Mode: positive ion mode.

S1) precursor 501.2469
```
97.075 ... 1 C5H9N2+
100.075 ... 1 C5H10NO+
112.087 ... 5 C5H10N3+
113.090 ... 1
115.085 ... 1
119.051 ... 1
127.085 ... 1
136.076 ... 13 C8H10NO+
140.082 ... 3 C6H10N3O+
157.111 ... 3
165.061 ... 2
175.118 ... 2 C6H15N4O2+
182.083 ... 1
232.146 ... 2
233.125 ... 2 C8H17N4O4+
244.131 ... 3
270.189 ... 2
275.152 ... 6
285.136 ... 1
292.181 ... 1 C19H22N3+
320.170 ... 2 C15H22N5O3+
321.160 ... 3 C20H21N2O2+
338.186 ... 5 C20H24N3O2+
339.191 ... 2
484.220 ... 4 C24H30N5O6+ (loss of NH3)
485.220 ... 2
499.293 ... 3
501.247 ... 100 precursor
```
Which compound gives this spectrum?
Ion formula probably C24H33N6O6+. Estimated probability 0.58. Observed at 45 s.
Structure candidates for C24H32N6O6 [M+H]+, most likely first: 0.16 Tyr-Arg-Tyr, NC(N)=NCCCC(NC(=O)C(N)Cc1ccc(O)cc1)C(=O)NC(Cc1ccc(O)cc1)C(=O)O; 0.13 Arg-Tyr-Tyr, NC(N)=NCCCC(N)C(=O)NC(Cc1ccc(O)cc1)C(=O)NC(Cc1ccc(O)cc1)C(=O)O; 0.04 tyrosyltyrosylarginine, NC(N)=NCCCC(NC(=O)C(Cc1ccc(O)cc1)NC(=O)C(N)Cc1ccc(O)cc1)C(=O)O; 0.67 not listed

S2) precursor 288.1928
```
84.048 ... 8
84.082 ... 19
86.095 ... 48 C5H12N+
95.058 ... 7
102.943 ... 8
118.079 ... 11
120.082 ... 15 C8H10N+
122.023 ... 7 C6H4NO2+
122.058 ... 8
128.108 ... 11 C7H14NO+
129.103 ... 16 C6H13N2O+
131.066 ... 6
132.099 ... 6
143.097 ... 12
143.119 ... 100 C7H15N2O+
144.074 ... 12
160.093 ... 7
164.030 ... 8
165.058 ... 7
171.114 ... 36 C8H15N2O2+
171.989 ... 8
173.097 ... 9 C12H13O+
200.022 ... 7
200.099 ... 9
213.127 ... 9
223.803 ... 11
258.197 ... 8
259.059 ... 8
```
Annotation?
Likely formula C13H25N3O4 ([M+H]+, ion C13H26N3O4+). Estimated probability 0.76. Observed at 97 s.
Structure candidates for C13H25N3O4 [M+H]+, most likely first: 0.21 Gly-Leu-Val, CC(C)CC(NC(=O)CN)C(=O)NC(C(=O)O)C(C)C; 0.18 Gly-Ile-Val, CCC(C)C(NC(=O)CN)C(=O)NC(C(=O)O)C(C)C; 0.04 Gly-Val-Leu, CC(C)CC(NC(=O)C(NC(=O)CN)C(C)C)C(=O)O; 0.57 not listed

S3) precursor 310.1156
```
84.080 ... 6 C5H10N+
86.055 ... 3
86.097 ... 10 C5H12N+
110.061 ... 3
119.029 ... 4
119.051 ... 3
120.080 ... 40 C8H10N+
127.086 ... 8 C6H11N2O+
129.106 ... 7
130.086 ... 6 C6H12NO2+
135.050 ... 3
136.061 ... 100
137.066 ... 9
175.059 ... 4
177.104 ... 20
197.090 ... 3
205.082 ... 3
223.102 ... 3
236.112 ... 4
244.165 ... 9
251.180 ... 3
275.863 ... 3
279.144 ... 5
280.090 ... 3
285.219 ... 3
301.188 ... 11
308.106 ... 4
310.117 ... 8 precursor
```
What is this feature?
Likely formula C12H15N5O5 ([M+H]+, ion C12H16N5O5+). A better scan would help confirm this. Estimated probability 0.74. Observed at 67 s.
Structure candidates for C12H15N5O5 [M+H]+, most likely first: 0.15 CC(=O)OC1C(O)C(CO)OC1n1cnc2c(N)ncnc21; 0.12 CC(=O)OCC1OC(n2cnc3c(N)ncnc32)C(O)C1O; 0.03 CCOC(=O)C1OC(n2cnc3c(N)ncnc32)C(O)C1O; 0.70 not listed

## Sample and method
Source given for the study: Homo sapiens
MS platform: maXis
Preparation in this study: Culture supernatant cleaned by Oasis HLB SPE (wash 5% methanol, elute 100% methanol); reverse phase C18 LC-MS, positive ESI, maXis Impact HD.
Run details: strain: Treponema denticola ASLM; setting: anaerobic; material: culture supernatant; method: C18 reverse phase, positive ESI, maXis Impact HD; extract: SPE, 100% methanol elution; medium: reinforced clostridial medium
Title: HMP cultures full set
Tags: bacteria, cultures, gut
